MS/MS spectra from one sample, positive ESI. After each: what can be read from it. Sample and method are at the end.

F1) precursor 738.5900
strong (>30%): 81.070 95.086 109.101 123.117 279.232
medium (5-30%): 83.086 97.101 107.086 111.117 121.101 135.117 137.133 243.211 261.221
Fragments with one fitting formula: 137.133 C10H17+, 135.117 C10H15+, 123.117 C9H15+, 121.101 C9H13+, 111.117 C8H15+, 109.101 C8H13+, 107.086 C8H11+, 97.101 C7H13+, 95.086 C7H11+, 83.086 C6H11+, 81.070 C6H9+. Formula candidates: C43H80NO8+ 0.48. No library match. It comes off at 11.1 min.

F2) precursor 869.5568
strong (>30%): 533.254 [C33H33N4O3+] 592.268 [C35H36N4O5+•] 593.275 [C35H37N4O5+] 869.556 [C55H73N4O5+ precursor]
medium (5-30%): 459.217 460.232 461.235
weak (<5%): 115.936 155.040 365.829 505.233 771.672
Best ion formula, uncertain: C55H73N4O5+. It comes off at 11.3 min.
Ranked candidates for C55H72N4O5 [M+H]+: C=Cc1c(C)c2cc3nc(c4c5[nH]c(cc6nc(cc1[nH]2)C(C)=C6CC)c(C)c5C(=O)C4C(=O)OC)C(CCC(=O)OCC=C(C)CCC=C(C)CCCC(C)CCCC(C)C)C3C (in silico), p=0.13 | other, p=0.87

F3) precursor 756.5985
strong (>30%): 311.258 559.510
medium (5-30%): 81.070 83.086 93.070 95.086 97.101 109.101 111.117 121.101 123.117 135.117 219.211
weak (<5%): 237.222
Formula candidates: C43H82NO9+ 0.85. If right, neutral C43H81NO9, [M+H]+. Under C43H82NO9+: main product ions: 559.510 C37H67O3+, 311.258 C19H35O3+, 237.222 C16H29O+, 219.211 C16H27+, 135.117 C10H15+, 123.117 C9H15+, 121.101 C9H13+, 111.117 C8H15+, 109.101 C8H13+, 97.101 C7H13+, 95.086 C7H11+, 93.070 C7H9+, 83.086 C6H11+, 81.070 C6H9+. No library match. It comes off at 11.0 min.

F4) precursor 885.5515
strong (>30%): 547.233 [C33H31N4O4+] 607.255 [C35H35N4O6+]
medium (5-30%): 473.198 519.241 579.267 606.245 [C35H34N4O6+•] 885.547 [C55H73N4O6+ precursor]
weak (<5%): 83.086 447.217 474.206 475.213 857.553
[M+H]+ of C55H72N4O6; a weak lead is Pheophytin-b, C=Cc1c(C)c2cc3nc(c4c5[nH]c(cc6nc(cc1[nH]2)C(C=O)=C6CC)c(C)c5C(=O)C4C(=O)OC)C(CCC(=O)OCC=C(C)CCCC(C)CCCC(C)CCCC(C)C)C3C or something close to it. Likely class: Tetrapyrroles and derivatives. It comes off at 11.3 min.
Ranked candidates for C55H72N4O6 [M+H]+: Pheophytin-b, C=Cc1c(C)c2cc3nc(c4c5[nH]c(cc6nc(cc1[nH]2)C(C=O)=C6CC)c(C)c5C(=O)C4C(=O)OC)C(CCC(=O)OCC=C(C)CCCC(C)CCCC(C)CCCC(C)C)C3C, p=0.66 | other, p=0.34

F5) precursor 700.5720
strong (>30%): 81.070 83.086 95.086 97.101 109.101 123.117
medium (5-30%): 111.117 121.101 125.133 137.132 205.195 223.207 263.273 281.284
Formula candidates: C40H78NO8+ 0.86. If right, neutral C40H77NO8, [M+H]+. Under C40H78NO8+: peaks explained: 281.284 C19H37O+, 263.273 C19H35+, 205.195 C15H25+, 137.132 C10H17+, 125.133 C9H17+, 123.117 C9H15+, 121.101 C9H13+, 111.117 C8H15+, 109.101 C8H13+, 97.101 C7H13+, 95.086 C7H11+, 83.086 C6H11+, 81.070 C6H9+. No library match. It comes off at 11.1 min.

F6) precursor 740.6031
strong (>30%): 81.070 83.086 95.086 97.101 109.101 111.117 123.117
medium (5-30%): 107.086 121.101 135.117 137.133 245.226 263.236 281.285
Formula candidates: C43H82NO8+ 0.84. If right, neutral C43H81NO8, [M+H]+. Under C43H82NO8+: fragment formulas: 281.285 C19H37O+, 263.236 C18H31O+, 245.226 C18H29+, 137.133 C10H17+, 135.117 C10H15+, 123.117 C9H15+, 121.101 C9H13+, 111.117 C8H15+, 109.101 C8H13+, 107.086 C8H11+, 97.101 C7H13+, 95.086 C7H11+, 83.086 C6H11+, 81.070 C6H9+. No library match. It comes off at 11.6 min.

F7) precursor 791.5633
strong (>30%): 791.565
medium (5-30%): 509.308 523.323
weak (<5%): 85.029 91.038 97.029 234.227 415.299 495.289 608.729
Fragments with one fitting formula: 97.029 C5H5O2+, 91.038 C3H7O3+, 85.029 C4H5O2+. Formula: undetermined. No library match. It comes off at 11.5 min.

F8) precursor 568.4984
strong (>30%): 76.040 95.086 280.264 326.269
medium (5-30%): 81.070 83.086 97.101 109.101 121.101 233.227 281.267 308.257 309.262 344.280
Fragments with one fitting formula: 121.101 C9H13+, 109.101 C8H13+, 97.101 C7H13+, 95.086 C7H11+, 83.086 C6H11+, 81.070 C6H9+, 76.040 C2H6NO2+. Formula: undetermined. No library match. It comes off at 11.3 min.

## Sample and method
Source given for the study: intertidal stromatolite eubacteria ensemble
Acquired on: Q Exactive
Preparation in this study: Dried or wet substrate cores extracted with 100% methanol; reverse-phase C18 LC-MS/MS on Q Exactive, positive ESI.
Core depth: top
Method: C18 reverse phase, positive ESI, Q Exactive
Material: stromatolite substrate core
Extract: methanol (100%)
Setting: Lower of pool
Time: day 1
Dataset: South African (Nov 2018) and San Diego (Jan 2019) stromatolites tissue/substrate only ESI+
